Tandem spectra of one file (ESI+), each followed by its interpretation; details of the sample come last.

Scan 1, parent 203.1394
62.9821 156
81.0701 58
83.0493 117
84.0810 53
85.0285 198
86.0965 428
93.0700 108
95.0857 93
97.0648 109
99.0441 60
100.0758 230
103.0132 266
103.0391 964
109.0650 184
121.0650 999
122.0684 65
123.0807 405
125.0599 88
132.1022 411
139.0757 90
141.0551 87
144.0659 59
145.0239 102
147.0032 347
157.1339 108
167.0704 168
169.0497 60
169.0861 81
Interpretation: Ion C9H19N2O3+, likely [M+H]+ of C9H18N2O3; structure open. Confidence 0.77. tR 0.5 min.
Peaks:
  m/z 157.1339 C8H17N2O+
  m/z 144.0659 C6H10NO3+
  m/z 139.0757 C8H11O2+
  m/z 132.1022 C6H14NO2+
  m/z 125.0599 C7H9O2+
  m/z 121.0650 C8H9O+
  m/z 109.0650 C7H9O+
  m/z 103.0391 C4H7O3+
  m/z 103.0132 C2H3N2O3+
  m/z 100.0758 C5H10NO+
  m/z 99.0441 C5H7O2+
  m/z 97.0648 C6H9O+
  m/z 95.0857 C7H11+
  m/z 93.0700 C7H9+
  m/z 86.0965 C5H12N+
  m/z 85.0285 C4H5O2+
  m/z 84.0810 C5H10N+
  m/z 83.0493 C5H7O+
  m/z 81.0701 C6H9+

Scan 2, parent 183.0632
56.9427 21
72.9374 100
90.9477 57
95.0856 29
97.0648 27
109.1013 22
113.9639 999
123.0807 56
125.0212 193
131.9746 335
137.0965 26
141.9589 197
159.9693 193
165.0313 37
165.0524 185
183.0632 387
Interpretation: Ion formula probably C7H12NaO4+. Some main peaks are unassigned, so the spectrum may be mixed. tR 0.5 min.

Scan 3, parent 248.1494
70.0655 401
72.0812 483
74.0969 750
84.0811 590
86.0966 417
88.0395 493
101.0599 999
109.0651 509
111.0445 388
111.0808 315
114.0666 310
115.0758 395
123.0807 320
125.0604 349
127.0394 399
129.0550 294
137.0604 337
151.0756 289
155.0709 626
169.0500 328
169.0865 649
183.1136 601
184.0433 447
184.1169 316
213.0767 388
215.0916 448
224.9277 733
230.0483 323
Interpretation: Ion formula probably C11H22NO5+. Confidence 0.52. tR 0.6 min.
Peaks:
  m/z 169.0865 C9H13O3+
  m/z 155.0709 C8H11O3+
  m/z 151.0756 C9H11O2+
  m/z 137.0604 C8H9O2+
  m/z 129.0550 C6H9O3+
  m/z 127.0394 C6H7O3+
  m/z 125.0604 C7H9O2+
  m/z 115.0758 C6H11O2+
  m/z 111.0808 C7H11O+
  m/z 111.0445 C6H7O2+
  m/z 109.0651 C7H9O+
  m/z 101.0599 C5H9O2+
  m/z 88.0395 C3H6NO2+
  m/z 86.0966 C5H12N+
  m/z 84.0811 C5H10N+
  m/z 74.0969 C4H12N+
  m/z 72.0812 C4H10N+
  m/z 70.0655 C4H8N+

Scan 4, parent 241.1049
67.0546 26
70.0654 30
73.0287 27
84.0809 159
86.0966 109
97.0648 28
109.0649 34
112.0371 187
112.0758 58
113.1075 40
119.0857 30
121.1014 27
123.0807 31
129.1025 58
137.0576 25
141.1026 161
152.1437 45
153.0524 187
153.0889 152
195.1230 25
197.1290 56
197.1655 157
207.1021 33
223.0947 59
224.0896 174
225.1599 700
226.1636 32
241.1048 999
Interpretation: Low-mass fragments fit 129.1025 C6H13N2O+, 112.0758 C6H10NO+, 86.0966 C5H12N+, 84.0809 C5H10N+. tR 0.6 min.

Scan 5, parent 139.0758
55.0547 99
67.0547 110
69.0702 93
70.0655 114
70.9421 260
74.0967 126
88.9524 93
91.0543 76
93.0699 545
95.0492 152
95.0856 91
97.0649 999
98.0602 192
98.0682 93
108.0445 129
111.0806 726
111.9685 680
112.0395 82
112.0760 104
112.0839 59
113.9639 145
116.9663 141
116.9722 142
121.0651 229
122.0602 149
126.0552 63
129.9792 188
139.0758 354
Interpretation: Neutral losses: H2O to 121.0651, CO to 111.0806, C2H2O to 97.0649, CH2O2 to 93.0699. Low-mass fragments fit 121.0651 C8H9O+, 111.0806 C7H11O+, 108.0445 C6H6NO+, 98.0602 C5H8NO+, 97.0649 C6H9O+, 95.0856 C7H11+, 95.0492 C6H7O+, 93.0699 C7H9+, 91.0543 C7H7+, 74.0967 C4H12N+, 70.0655 C4H8N+, 69.0702 C5H9+, 67.0547 C5H7+, 55.0547 C4H7+. tR 0.6 min.

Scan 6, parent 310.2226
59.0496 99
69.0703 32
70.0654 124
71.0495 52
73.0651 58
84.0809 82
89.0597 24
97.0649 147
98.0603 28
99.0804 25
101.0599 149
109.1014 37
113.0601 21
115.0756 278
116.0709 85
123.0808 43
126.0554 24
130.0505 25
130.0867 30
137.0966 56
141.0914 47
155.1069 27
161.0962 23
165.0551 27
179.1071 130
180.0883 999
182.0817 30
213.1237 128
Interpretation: Ion formula probably C14H32NO6+. A better scan would help confirm this. tR 0.6 min.

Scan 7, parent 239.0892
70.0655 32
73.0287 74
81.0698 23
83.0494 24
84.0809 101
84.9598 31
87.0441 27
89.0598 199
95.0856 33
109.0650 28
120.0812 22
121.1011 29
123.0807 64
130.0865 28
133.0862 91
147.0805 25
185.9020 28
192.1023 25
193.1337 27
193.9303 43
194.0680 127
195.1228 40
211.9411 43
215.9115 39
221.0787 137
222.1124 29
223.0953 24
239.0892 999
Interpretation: Neutral losses: H2O to 221.0787, CH3NO to 194.0680. Low-mass fragments fit 133.0862 C6H13O3+, 130.0865 C6H12NO2+, 120.0812 C8H10N+, 109.0650 C7H9O+, 95.0856 C7H11+, 89.0598 C4H9O2+, 87.0441 C4H7O2+, 84.0809 C5H10N+, 83.0494 C5H7O+, 81.0698 C6H9+, 73.0287 C3H5O2+, 70.0655 C4H8N+. tR 0.6 min.

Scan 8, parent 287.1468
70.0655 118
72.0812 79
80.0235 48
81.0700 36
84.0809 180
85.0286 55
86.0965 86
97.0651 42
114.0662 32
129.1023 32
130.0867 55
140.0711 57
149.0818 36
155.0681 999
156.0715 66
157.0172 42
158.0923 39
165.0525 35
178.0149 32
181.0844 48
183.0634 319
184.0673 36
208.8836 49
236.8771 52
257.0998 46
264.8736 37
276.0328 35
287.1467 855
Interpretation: Low-mass fragments fit 140.0711 C7H10NO2+, 130.0867 C6H12NO2+, 86.0965 C5H12N+, 85.0286 C4H5O2+, 84.0809 C5H10N+, 72.0812 C4H10N+, 70.0655 C4H8N+. tR 0.6 min.

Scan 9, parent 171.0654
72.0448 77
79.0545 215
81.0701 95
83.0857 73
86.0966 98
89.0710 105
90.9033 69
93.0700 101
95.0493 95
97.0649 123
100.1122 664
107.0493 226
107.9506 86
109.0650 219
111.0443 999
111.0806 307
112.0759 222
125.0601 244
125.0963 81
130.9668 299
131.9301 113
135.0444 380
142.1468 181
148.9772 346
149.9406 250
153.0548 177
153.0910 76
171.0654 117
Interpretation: Ion C8H11O4+, likely [M+H]+ of C8H10O4; structure open. Confidence 0.84. tR 0.6 min.
Structure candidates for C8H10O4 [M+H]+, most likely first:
  3,4-dihydroxyphenylglycol, OCC(O)c1ccc(O)c(O)c1, p=0.07
  1,6-Dihydroxy-4-methylcyclohexa-2,4-diene-1-carboxylic acid, CC1=CC(O)C(O)(C(=O)O)C=C1, p=0.04
  something else, p=0.89
Peaks:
  m/z 171.0654 precursor
  m/z 153.0548 C8H9O3+
  m/z 135.0444 C8H7O2+
  m/z 125.0601 C7H9O2+
  m/z 111.0443 C6H7O2+
  m/z 109.0650 C7H9O+
  m/z 107.0493 C7H7O+
  m/z 97.0649 C6H9O+
  m/z 95.0493 C6H7O+
  m/z 93.0700 C7H9+
  m/z 83.0857 C6H11+
  m/z 81.0701 C6H9+
  m/z 79.0545 C6H7+

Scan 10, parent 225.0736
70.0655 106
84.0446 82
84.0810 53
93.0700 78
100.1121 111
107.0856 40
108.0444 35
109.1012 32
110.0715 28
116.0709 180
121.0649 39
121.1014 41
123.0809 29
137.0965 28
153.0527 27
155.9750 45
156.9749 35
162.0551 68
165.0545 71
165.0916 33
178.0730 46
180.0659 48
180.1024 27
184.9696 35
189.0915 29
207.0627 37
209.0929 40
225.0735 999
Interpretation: Neutral losses: H2O to 207.0627. Low-mass fragments fit 116.0709 C5H10NO2+, 110.0715 C5H8N3+, 108.0444 C6H6NO+, 93.0700 C7H9+, 84.0446 C4H6NO+, 70.0655 C4H8N+. Tentative formulas, best first: C7H17N2O2S2+, score 0.22. tR 0.6 min.

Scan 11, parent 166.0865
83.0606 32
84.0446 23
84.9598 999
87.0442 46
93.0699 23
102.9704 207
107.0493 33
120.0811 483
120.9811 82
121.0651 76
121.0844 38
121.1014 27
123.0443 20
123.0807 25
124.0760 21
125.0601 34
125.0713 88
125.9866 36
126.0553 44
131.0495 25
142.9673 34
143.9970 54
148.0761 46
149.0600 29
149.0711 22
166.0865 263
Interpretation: Ion formula C9H12NO2+; adduct and structure open. Some main peaks are unassigned, so the spectrum may be mixed. tR 0.7 min.

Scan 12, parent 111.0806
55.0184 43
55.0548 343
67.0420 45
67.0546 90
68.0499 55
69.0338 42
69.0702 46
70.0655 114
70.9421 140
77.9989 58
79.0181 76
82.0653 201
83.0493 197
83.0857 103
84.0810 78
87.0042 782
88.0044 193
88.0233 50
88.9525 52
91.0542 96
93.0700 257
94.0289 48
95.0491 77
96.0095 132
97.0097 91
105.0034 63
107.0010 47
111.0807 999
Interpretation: Neutral losses: H2O to 93.0700, CO to 83.0857, C2H4 to 83.0493. Low-mass fragments fit 95.0491 C6H7O+, 93.0700 C7H9+, 83.0857 C6H11+, 83.0493 C5H7O+, 82.0653 C5H8N+, 70.0655 C4H8N+, 69.0702 C5H9+, 69.0338 C4H5O+, 68.0499 C4H6N+, 67.0546 C5H7+, 55.0548 C4H7+, 55.0184 C3H3O+. tR 0.7 min.

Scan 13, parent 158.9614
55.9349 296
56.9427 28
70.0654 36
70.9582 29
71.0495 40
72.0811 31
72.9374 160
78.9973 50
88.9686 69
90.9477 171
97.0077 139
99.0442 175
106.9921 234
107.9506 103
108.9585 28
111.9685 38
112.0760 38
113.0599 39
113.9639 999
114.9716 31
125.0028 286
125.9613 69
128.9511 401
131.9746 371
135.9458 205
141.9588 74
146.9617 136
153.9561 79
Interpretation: Reads as inorganic or metal-containing ion. Confidence 0.80. tR 0.7 min.

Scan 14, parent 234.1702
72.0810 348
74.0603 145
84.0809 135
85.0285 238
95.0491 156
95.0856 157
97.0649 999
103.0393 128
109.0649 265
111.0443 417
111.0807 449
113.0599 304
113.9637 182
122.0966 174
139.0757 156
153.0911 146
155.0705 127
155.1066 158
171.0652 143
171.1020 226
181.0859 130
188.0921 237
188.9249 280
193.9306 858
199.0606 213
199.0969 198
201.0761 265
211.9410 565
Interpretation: Ion formula probably C11H24NO4+. Confidence 0.88. tR 0.7 min.
Peaks:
  m/z 171.1020 C9H15O3+
  m/z 155.1066 C9H15O2+
  m/z 153.0911 C9H13O2+
  m/z 139.0757 C8H11O2+
  m/z 113.0599 C6H9O2+
  m/z 111.0807 C7H11O+
  m/z 111.0443 C6H7O2+
  m/z 109.0649 C7H9O+
  m/z 103.0393 C4H7O3+
  m/z 97.0649 C6H9O+
  m/z 95.0856 C7H11+
  m/z 95.0491 C6H7O+
  m/z 85.0285 C4H5O2+

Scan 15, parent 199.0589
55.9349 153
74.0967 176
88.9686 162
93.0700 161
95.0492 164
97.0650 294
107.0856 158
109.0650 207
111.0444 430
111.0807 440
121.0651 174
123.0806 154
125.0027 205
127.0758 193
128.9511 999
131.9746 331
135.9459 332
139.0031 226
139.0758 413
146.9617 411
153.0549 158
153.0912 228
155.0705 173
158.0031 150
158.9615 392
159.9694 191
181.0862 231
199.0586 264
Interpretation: Low-mass fragments fit 155.0705 C8H11O3+, 153.0549 C8H9O3+, 127.0758 C7H11O2+, 121.0651 C8H9O+, 111.0807 C7H11O+, 111.0444 C6H7O2+, 109.0650 C7H9O+, 97.0650 C6H9O+, 95.0492 C6H7O+, 93.0700 C7H9+. tR 0.7 min.

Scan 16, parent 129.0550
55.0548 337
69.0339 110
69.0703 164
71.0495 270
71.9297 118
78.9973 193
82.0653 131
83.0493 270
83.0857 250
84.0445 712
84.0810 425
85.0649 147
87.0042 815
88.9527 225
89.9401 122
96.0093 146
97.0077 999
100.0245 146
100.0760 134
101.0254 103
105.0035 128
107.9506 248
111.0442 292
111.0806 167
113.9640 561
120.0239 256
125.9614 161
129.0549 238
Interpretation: Neutral losses: H2O to 111.0442, CO2 to 85.0649, CH2O2 to 83.0493, C2H2O3 to 55.0548. Low-mass fragments fit 111.0442 C6H7O2+, 85.0649 C5H9O+, 84.0445 C4H6NO+, 83.0493 C5H7O+, 71.0495 C4H7O+, 69.0703 C5H9+, 69.0339 C4H5O+, 55.0548 C4H7+. tR 0.7 min.

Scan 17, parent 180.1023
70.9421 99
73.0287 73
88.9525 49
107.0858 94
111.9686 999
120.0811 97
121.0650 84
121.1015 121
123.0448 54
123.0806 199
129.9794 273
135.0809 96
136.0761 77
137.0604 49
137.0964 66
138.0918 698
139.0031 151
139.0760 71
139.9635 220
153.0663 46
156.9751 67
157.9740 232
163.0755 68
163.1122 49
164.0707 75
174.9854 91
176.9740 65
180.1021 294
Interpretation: Ion formula probably C10H14NO2+. Some main peaks are unassigned, so the spectrum may be mixed. tR 0.7 min.

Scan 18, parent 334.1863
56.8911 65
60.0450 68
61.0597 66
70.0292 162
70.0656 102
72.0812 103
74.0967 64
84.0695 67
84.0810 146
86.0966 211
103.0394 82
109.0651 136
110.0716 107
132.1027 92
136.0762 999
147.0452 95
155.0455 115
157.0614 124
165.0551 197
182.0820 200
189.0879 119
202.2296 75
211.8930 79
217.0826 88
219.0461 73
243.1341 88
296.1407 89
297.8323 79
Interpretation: Ion formula probably C15H28NO7+. Confidence 0.58. tR 0.7 min.
Peaks:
  m/z 182.0820 C9H12NO3+
  m/z 165.0551 C9H9O3+
  m/z 147.0452 C9H7O2+
  m/z 136.0762 C8H10NO+
  m/z 132.1027 C6H14NO2+
  m/z 109.0651 C7H9O+
  m/z 103.0394 C4H7O3+
  m/z 86.0966 C5H12N+
  m/z 84.0810 C5H10N+
  m/z 74.0967 C4H12N+
  m/z 72.0812 C4H10N+
  m/z 70.0656 C4H8N+
  m/z 70.0292 C3H4NO+
  m/z 60.0450 C2H6NO+

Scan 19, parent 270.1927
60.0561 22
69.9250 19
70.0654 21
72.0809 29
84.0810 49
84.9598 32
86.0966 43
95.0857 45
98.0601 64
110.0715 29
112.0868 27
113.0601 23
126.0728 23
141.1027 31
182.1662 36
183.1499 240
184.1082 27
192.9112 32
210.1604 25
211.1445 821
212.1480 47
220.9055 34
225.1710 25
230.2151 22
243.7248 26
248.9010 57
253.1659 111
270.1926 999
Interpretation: Tentatively cyclo(L-Leu-Arg), CC(C)CC1NC(=O)C(CCCNC(=N)N)NC1=O or a related isomer (C12H23N5O2, [M+H]+). Likely class: Carboxylic acids and derivatives. Confidence 0.50. tR 0.7 min.
Structure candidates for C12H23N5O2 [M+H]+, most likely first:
  cyclo(L-Leu-Arg), CC(C)CC1NC(=O)C(CCCNC(=N)N)NC1=O, p=0.36
  CCC(C)C1NC(=O)C(CCCNC(=N)N)NC1=O (in silico), p=0.08
  something else, p=0.56
Peaks:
  m/z 270.1926 precursor
  m/z 253.1659 C12H21N4O2+
  m/z 211.1445 C11H19N2O2+
  m/z 183.1499 C10H19N2O+
  m/z 182.1662 C10H20N3+
  m/z 98.0601 C5H8NO+
  m/z 95.0857 C7H11+
  m/z 86.0966 C5H12N+
  m/z 84.0810 C5H10N+

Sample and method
Organism: Mus musculus
Instrument: Q Exactive
Sample: material: feces
Dataset: Mono-Colonized GF Reporter Mice
Tags: Germ-free, Mouse
MassIVE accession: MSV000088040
